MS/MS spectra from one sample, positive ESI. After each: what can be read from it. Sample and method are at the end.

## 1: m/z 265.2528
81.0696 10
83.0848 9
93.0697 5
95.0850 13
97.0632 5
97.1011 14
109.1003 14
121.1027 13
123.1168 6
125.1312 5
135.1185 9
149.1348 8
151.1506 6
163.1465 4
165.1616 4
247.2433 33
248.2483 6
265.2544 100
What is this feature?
Neutral losses: H2O to 247.2433. Low-mass fragments fit 123.1168 C9H15+, 97.1011 C7H13+, 95.0850 C7H11+, 93.0697 C7H9+, 81.0696 C6H9+. No formula scored well. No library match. Retention 10.7 min.

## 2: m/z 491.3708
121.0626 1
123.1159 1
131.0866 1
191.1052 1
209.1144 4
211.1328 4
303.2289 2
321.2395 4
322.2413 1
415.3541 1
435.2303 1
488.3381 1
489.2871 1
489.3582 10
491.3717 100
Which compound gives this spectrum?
Ion C28H52NaO5+, likely [M+Na]+ of C28H52O5; structure open. Estimated probability 0.79. Retention 10.7 min.
Annotated peaks: 121.0626 C6H10NaO+; 191.1052 C10H16NaO2+; 209.1144 C10H18NaO3+; 211.1328 C12H19O3+; 303.2289 C18H32NaO2+ (loss of C10H20O3); 321.2395 C18H34NaO3+ (loss of C10H18O2); 415.3541 C26H48NaO2+ (loss of C2H4O3); 491.3717 C28H52NaO5+ (precursor)

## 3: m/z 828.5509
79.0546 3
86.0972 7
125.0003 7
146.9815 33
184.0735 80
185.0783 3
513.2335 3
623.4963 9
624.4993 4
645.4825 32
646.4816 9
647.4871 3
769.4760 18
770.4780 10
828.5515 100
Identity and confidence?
Tentative composition C46H80NNaO8P+. Estimated probability 0.89. Retention 10.7 min.
Annotated peaks: 86.0972 C5H12N+; 146.9815 C2H5NaO4P+; 645.4825 C34H71NaO7P+ (loss of C12H9NO); 769.4760 C43H71NaO8P+ (loss of C3H9N); 828.5515 C46H80NNaO8P+ (precursor)

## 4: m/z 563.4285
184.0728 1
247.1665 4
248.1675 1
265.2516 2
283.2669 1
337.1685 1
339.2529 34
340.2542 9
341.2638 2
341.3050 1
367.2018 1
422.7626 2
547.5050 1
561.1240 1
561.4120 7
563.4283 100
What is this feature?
Tentative composition C32H60NaO6+. Another ion of the same compound would help confirm this. Estimated probability 0.80. Retention 10.8 min.
Annotated peaks: 247.1665 C14H24NaO2+; 339.2529 C20H35O4+; 563.4283 C32H60NaO6+ (precursor)

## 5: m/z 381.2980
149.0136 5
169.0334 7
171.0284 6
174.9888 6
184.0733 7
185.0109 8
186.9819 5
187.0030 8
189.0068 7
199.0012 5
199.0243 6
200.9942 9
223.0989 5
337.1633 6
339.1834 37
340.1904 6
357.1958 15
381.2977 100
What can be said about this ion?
Ion formula C21H42NaO4+; adduct and structure open. Another ion of the same compound would help confirm this. Retention 10.8 min.

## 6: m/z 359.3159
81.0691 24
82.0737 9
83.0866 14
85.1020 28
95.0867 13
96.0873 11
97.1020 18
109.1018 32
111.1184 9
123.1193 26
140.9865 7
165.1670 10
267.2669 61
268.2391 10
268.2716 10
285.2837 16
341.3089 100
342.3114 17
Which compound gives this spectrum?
Ion formula C21H43O4+; adduct and structure open. This scan alone may not settle the call. Retention 10.8 min.

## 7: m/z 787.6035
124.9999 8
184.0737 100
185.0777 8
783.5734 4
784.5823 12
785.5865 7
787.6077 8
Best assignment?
Ion formula C44H85NO8P+; adduct and structure open. Class: Glycerophospholipids. What was isolated is the M+1 isotope of that ion. Estimated probability 0.94. Retention 10.9 min.

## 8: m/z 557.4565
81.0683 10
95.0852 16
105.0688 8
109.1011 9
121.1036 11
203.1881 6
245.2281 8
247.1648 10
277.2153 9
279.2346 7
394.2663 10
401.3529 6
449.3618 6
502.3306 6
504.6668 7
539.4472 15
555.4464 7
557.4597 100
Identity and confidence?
Ion formula C36H61O4+; adduct and structure open. Retention 10.9 min.

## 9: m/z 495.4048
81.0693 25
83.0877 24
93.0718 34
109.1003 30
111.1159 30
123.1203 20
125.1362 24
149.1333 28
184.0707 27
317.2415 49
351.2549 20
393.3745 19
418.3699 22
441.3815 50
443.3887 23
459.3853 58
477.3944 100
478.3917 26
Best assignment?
Ion formula C30H55O5+; adduct and structure open. Retention 11.0 min.

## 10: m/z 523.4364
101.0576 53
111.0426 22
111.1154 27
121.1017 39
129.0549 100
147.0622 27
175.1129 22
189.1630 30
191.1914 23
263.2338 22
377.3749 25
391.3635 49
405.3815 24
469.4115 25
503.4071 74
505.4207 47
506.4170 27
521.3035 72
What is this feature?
Low-mass fragments fit 129.0549 C6H9O3+, 121.1017 C9H13+. No formula scored well. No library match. Retention 11.0 min.

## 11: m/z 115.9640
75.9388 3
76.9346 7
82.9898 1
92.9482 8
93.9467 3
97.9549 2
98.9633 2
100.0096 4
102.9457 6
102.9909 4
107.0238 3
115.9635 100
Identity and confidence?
Reads as inorganic or metal-containing ion. Estimated probability 0.80. Retention 11.0 min.

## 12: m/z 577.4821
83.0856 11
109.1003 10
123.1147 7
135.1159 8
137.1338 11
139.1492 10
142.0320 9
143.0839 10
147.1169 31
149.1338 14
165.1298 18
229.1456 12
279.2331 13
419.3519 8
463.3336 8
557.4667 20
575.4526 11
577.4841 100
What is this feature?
Ion formula C36H65O5+; adduct and structure open. This scan alone may not settle the call. Retention 11.0 min.

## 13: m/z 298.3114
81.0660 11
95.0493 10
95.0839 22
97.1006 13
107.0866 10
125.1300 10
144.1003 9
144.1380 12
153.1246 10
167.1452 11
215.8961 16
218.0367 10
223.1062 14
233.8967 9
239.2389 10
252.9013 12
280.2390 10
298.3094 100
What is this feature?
Tentative composition C19H40NO+. This scan alone may not settle the call. Retention 11.0 min.

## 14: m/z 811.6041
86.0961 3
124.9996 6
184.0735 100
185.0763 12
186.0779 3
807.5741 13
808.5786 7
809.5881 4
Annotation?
Probably PC 38:4, C46H84NO8P, as [M+H]+. What was isolated is the M+1 isotope of that ion. Estimated probability 0.86. Retention 11.1 min.

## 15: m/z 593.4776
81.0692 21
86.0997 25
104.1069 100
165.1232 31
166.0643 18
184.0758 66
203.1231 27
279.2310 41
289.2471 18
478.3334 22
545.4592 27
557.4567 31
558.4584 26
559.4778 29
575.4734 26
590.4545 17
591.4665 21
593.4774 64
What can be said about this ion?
Neutral losses: 2 H2O to 557.4567. Low-mass fragments fit 165.1232 C6H17N2O3+, 104.1069 C5H14NO+. Often a marker: 104.1069 (choline); isomers are possible. No formula scored well. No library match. Retention 11.1 min.

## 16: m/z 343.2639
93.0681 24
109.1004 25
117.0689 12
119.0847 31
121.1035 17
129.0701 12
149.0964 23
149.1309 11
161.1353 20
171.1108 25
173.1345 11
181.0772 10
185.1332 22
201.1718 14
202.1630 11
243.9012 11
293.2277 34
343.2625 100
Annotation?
Tentative composition C23H35O2+. Retention 11.1 min.

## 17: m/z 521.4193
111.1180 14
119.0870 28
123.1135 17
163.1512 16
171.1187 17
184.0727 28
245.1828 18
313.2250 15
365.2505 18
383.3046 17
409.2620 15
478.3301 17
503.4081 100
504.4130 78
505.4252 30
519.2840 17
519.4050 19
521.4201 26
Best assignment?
Ion formula C32H57O5+; adduct and structure open. This scan alone may not settle the call. Retention 11.1 min.

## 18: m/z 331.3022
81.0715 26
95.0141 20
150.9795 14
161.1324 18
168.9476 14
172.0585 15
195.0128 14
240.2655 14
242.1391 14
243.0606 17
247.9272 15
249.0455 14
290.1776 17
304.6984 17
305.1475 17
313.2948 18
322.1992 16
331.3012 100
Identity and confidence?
No formula scored well. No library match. Retention 11.2 min.

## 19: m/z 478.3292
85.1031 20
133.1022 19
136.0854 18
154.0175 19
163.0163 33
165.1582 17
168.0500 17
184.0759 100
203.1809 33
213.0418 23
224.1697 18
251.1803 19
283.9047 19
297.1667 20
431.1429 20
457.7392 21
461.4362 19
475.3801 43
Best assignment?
Tentative composition C24H49NO6P+. This scan alone may not settle the call. Retention 11.2 min.

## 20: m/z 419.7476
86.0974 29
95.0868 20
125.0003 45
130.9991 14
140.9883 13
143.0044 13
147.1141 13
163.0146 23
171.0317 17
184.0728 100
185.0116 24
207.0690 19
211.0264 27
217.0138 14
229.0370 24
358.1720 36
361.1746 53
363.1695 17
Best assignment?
No formula scored well. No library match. Retention 11.2 min.

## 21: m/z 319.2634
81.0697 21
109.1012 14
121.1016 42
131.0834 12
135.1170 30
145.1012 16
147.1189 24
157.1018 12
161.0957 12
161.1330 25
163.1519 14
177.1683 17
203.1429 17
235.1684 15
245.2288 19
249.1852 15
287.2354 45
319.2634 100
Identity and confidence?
Ion C21H35O2+, likely [M+H]+ of C21H34O2; structure open. Retention 11.3 min.

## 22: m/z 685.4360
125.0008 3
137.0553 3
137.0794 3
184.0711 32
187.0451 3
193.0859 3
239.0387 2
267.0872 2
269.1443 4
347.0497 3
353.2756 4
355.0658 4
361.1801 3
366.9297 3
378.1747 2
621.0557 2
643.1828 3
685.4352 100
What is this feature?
No formula scored well. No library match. Retention 11.3 min.

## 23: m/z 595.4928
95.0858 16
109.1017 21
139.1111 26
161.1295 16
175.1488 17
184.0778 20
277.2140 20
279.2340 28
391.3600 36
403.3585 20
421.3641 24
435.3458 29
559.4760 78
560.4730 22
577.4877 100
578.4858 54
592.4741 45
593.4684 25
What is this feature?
Tentative composition C36H67O6+. Retention 11.4 min.

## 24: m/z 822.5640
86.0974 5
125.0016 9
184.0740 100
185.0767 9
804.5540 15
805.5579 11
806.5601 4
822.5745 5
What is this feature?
Tentatively the lipid PC 38:6;O (C46H80NO9P, [M+H]+). This scan alone may not settle the call. Estimated probability 0.69. Retention 11.4 min.
Annotated peaks: 86.0974 C5H12N+; 184.0740 C5H15NO4P+; 804.5540 C46H79NO8P+ (loss of H2O); 822.5745 C46H81NO9P+ (precursor)

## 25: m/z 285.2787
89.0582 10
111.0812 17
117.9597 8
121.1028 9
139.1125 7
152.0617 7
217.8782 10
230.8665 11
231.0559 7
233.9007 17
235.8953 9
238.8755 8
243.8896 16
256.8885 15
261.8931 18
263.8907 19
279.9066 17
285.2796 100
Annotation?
Ion formula C18H37O2+; adduct and structure open. This scan alone may not settle the call. Retention 11.4 min.

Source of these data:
Organism or sample type: Homo sapiens
Instrument: maXis 4G
Preparation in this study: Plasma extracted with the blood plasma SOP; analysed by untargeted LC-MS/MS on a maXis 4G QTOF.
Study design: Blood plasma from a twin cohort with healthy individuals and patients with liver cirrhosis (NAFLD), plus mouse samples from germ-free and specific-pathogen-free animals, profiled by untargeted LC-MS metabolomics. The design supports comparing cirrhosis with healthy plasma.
Sample metadata: clinical group: healthy; material: blood plasma
Title: Nobel twin study blood plasma
Tags: blood, serum, twins, NAFLD, Cirrhosis
Accession: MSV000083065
